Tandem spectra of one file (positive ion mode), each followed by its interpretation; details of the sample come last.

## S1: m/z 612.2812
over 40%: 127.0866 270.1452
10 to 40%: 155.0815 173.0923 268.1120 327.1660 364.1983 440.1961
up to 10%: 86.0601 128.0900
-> By mass alone: 173.0923 C7H13N2O3+, 86.0601 C4H8NO+. No confident formula. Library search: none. Elutes at 154 s.

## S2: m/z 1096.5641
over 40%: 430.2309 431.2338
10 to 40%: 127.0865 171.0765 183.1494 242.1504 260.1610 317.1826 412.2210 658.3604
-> By mass alone: 171.0765 C7H11N2O3+. No confident formula. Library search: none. Elutes at 155 s.

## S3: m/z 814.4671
over 40%: 116.0705 [C5H10NO2+] 173.0920 [C7H13N2O3+] 272.1607 [C12H22N3O4+] 313.1869 428.2499
10 to 40%: 129.1022 [C6H13N2O+] 211.1441 [C11H19N2O2+] 229.1547 [C11H21N2O3+] 256.1654 [C12H22N3O3+] 285.1923 [C13H25N4O3+]
-> Best ion formula, uncertain: C36H64N9O12+. This ion alone may not settle the call. Elutes at 155 s.

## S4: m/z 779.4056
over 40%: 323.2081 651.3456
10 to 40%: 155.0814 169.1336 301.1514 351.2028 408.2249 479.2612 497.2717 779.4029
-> By mass alone: 169.1336 C9H17N2O+. No confident formula. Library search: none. Elutes at 156 s.

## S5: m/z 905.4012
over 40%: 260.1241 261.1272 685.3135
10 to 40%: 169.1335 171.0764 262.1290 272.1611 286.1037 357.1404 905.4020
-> By mass alone: 171.0764 C7H11N2O3+, 169.1335 C9H17N2O+. No confident formula. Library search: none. Elutes at 157 s.

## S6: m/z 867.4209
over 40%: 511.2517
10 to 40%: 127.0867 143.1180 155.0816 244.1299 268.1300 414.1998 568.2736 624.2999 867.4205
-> By mass alone: 143.1180 C7H15N2O+. No confident formula. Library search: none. Elutes at 157 s.

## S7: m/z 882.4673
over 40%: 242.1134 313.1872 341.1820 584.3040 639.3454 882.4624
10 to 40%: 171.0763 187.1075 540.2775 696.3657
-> By mass alone: 171.0763 C7H11N2O3+. No confident formula. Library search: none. Elutes at 157 s.

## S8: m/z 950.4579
over 40%: 608.3051 950.4574 [C41H64N11O15+ precursor]
10 to 40%: 268.1299 341.1826 493.2403 511.2513 610.2839 665.3258 778.3724 835.3929 [C36H55N10O13+ loss of C5H9NO2]
-> Best ion formula, uncertain: C41H64N11O15+. This ion alone may not settle the call. Elutes at 158 s.

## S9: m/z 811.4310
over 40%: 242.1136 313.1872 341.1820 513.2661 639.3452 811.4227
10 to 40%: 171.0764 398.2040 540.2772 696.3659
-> By mass alone: 171.0764 C7H11N2O3+. No confident formula. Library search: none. Elutes at 159 s.

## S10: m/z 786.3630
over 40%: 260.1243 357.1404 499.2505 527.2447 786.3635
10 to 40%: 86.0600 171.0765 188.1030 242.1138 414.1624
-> By mass alone: 171.0765 C7H11N2O3+, 86.0600 C4H8NO+. No confident formula. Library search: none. Elutes at 159 s.

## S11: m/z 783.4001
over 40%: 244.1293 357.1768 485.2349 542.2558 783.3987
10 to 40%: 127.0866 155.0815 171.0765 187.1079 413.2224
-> By mass alone: 171.0765 C7H11N2O3+. No confident formula. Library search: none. Elutes at 159 s.

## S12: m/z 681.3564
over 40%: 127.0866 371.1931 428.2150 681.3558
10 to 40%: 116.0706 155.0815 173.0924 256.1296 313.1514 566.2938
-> By mass alone: 173.0924 C7H13N2O3+, 116.0706 C5H10NO2+. No confident formula. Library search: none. Elutes at 159 s.

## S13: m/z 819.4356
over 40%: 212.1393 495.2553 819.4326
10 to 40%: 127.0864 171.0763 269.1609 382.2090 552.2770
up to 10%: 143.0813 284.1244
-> By mass alone: 171.0763 C7H11N2O3+, 143.0813 C6H11N2O2+. No confident formula. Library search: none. Elutes at 159 s.

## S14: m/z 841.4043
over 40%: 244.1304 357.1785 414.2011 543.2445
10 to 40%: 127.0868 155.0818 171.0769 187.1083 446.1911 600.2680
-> By mass alone: 171.0769 C7H11N2O3+. No confident formula. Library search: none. Elutes at 159 s.

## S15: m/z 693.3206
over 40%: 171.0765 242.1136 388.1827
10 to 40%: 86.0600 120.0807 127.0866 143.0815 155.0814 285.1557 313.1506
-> By mass alone: 171.0765 C7H11N2O3+, 143.0815 C6H11N2O2+, 120.0807 C8H10N+, 86.0600 C4H8NO+. Possible markers: 120.0807 (phenylalanine immonium). No confident formula. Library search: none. Elutes at 160 s.

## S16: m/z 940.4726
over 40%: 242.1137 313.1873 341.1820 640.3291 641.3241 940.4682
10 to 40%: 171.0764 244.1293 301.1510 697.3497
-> By mass alone: 171.0764 C7H11N2O3+. No confident formula. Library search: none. Elutes at 160 s.

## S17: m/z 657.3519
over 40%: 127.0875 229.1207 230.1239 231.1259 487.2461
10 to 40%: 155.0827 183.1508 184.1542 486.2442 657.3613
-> No confident formula. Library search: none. Elutes at 161 s.

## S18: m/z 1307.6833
over 40%: 229.1183 [C10H17N2O4+] 654.3434 655.3457
10 to 40%: 127.0865 155.0814 183.1491 [C10H19N2O+] 286.1401 341.2180 426.2351 496.2768
-> Best ion formula, uncertain: C58H95N14O20+. Elutes at 162 s.

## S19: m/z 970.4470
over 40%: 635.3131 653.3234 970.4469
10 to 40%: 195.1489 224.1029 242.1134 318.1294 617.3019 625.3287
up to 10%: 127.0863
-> No confident formula. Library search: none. Elutes at 162 s.

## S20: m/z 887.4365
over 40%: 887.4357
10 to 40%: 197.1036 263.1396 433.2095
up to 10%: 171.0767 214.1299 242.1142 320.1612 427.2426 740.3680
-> By mass alone: 171.0767 C7H11N2O3+. No confident formula. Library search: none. Elutes at 163 s.

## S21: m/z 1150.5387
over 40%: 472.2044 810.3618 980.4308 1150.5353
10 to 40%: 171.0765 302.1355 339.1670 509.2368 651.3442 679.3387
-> By mass alone: 171.0765 C7H11N2O3+. No confident formula. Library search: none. Elutes at 163 s.

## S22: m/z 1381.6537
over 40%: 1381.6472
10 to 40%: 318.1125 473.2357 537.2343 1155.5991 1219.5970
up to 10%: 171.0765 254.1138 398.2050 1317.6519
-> Precursor loses C6H10O5 to 1219.5970. By mass alone: 171.0765 C7H11N2O3+. No confident formula. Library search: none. Elutes at 163 s.

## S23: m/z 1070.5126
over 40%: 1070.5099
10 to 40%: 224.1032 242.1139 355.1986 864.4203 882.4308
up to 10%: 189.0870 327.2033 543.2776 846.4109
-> No confident formula. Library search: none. Elutes at 163 s.

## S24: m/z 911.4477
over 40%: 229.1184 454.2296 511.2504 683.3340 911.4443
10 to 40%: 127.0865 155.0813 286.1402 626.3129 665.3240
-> No confident formula. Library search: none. Elutes at 164 s.

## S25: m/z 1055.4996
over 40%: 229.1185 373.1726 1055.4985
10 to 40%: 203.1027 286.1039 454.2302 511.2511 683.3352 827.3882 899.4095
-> No confident formula. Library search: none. Elutes at 164 s.

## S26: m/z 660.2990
over 40%: 127.0863 473.2220 474.2246 [C24H32N3O7+ loss of C6H10N4O3]
10 to 40%: 86.0597 [C4H8NO+] 128.0896 155.0812 171.0763 [C7H11N2O3+] 189.0867 [C7H13N2O4+] 445.2282 446.2305
-> Ion C30H42N7O10+, likely [M+H]+ of C30H41N7O10; structure open. A better scan would help confirm this. Elutes at 164 s.

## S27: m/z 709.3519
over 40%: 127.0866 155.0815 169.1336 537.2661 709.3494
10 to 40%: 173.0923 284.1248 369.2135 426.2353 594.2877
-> By mass alone: 173.0923 C7H13N2O3+, 169.1336 C9H17N2O+. No confident formula. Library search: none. Elutes at 164 s.

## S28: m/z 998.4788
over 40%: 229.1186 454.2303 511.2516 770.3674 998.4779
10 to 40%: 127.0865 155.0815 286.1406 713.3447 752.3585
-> No confident formula. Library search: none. Elutes at 165 s.

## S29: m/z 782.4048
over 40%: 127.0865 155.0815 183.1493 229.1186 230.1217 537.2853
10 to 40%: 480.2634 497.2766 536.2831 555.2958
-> No confident formula. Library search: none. Elutes at 165 s.

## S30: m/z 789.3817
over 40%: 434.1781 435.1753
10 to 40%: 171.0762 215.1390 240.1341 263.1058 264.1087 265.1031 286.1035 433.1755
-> By mass alone: 171.0762 C7H11N2O3+. No confident formula. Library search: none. Elutes at 165 s.

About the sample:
Sample origin: Burkholderia
MS platform: Orbitrap ID-X
Sample: medium: 2S4G; method: Orbitrap ID-X LC-MS/MS; extract: XAD resin
Data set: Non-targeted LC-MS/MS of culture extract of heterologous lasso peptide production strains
